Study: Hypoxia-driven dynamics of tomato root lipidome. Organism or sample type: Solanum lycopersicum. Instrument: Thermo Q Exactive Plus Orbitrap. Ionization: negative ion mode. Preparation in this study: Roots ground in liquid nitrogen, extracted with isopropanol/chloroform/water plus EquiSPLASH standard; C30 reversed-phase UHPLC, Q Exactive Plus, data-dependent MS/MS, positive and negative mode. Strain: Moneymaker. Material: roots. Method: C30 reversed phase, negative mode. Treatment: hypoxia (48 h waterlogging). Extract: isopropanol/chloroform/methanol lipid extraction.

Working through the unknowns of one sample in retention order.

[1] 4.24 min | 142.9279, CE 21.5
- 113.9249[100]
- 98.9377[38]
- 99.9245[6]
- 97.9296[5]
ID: Likely inorganic or metal-containing ion.

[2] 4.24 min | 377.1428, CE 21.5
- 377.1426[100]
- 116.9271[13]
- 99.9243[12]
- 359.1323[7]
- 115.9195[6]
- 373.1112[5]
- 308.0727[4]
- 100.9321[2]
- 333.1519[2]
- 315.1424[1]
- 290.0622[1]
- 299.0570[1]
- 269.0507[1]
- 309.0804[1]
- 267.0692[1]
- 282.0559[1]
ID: Likely iron adduct ion: FeC16H32NO3Cl-.

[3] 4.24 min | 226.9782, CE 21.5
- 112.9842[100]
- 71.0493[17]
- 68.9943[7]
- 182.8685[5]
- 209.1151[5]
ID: Likely inorganic or metal-containing ion. A better scan would help confirm this.

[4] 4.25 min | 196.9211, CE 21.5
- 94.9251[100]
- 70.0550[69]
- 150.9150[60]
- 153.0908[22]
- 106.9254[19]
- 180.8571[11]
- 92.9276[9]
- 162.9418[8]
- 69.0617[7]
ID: Likely inorganic or metal-containing ion.

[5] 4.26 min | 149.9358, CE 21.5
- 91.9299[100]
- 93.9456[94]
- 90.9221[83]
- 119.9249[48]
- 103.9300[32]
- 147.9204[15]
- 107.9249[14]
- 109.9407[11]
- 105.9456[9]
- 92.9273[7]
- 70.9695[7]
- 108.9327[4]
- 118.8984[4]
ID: Likely inorganic or metal-containing ion.

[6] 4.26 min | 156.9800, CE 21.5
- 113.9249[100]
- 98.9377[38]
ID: Likely inorganic or metal-containing ion.

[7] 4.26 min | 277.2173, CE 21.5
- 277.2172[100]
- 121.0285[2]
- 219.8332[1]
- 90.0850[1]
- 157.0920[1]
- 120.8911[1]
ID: Best ion formula, uncertain: C18H29O2-. A better scan would help confirm this.

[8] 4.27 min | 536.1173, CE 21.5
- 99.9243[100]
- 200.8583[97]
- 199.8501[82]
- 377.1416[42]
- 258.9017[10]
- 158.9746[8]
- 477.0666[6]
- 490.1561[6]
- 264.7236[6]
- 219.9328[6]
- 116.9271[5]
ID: Likely inorganic or metal-containing ion.

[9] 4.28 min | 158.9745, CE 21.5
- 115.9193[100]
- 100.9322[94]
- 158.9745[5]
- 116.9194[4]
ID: Likely inorganic or metal-containing ion.

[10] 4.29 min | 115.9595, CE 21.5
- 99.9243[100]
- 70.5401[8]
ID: Likely inorganic or metal-containing ion. A better scan would help confirm this. The spectrum may be mixed.

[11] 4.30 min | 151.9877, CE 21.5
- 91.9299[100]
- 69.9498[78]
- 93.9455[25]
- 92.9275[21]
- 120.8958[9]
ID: Likely inorganic or metal-containing ion.

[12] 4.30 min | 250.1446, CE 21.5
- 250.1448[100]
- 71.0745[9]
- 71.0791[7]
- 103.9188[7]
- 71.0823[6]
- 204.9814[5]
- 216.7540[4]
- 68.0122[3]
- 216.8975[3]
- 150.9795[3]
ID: Likely inorganic or metal-containing ion. A better scan would help confirm this.

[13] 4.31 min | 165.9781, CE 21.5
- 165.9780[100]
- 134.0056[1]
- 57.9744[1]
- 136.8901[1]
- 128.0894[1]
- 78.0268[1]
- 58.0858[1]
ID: Likely inorganic or metal-containing ion. A better scan would help confirm this.

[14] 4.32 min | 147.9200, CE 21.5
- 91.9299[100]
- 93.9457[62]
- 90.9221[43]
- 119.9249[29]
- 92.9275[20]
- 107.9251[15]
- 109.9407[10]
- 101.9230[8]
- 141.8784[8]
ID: Likely inorganic or metal-containing ion.

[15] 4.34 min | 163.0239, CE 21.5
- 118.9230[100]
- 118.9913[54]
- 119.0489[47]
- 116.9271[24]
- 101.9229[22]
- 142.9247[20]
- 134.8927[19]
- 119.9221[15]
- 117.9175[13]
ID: Likely inorganic or metal-containing ion. The spectrum may be mixed.
